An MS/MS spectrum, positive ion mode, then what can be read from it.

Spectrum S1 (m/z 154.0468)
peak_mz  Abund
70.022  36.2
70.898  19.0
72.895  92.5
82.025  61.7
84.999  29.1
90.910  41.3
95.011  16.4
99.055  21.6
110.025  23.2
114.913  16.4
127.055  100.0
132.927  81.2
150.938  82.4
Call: No confident match or formula. It comes off at 0.8 min.

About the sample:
MS platform: impact HD
Preparation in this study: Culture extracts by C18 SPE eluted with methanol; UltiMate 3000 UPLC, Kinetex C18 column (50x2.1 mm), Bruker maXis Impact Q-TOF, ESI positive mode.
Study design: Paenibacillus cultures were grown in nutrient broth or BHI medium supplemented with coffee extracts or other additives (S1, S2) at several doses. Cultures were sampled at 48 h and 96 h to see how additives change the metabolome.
Sample metadata: run type: pooled QC
Title: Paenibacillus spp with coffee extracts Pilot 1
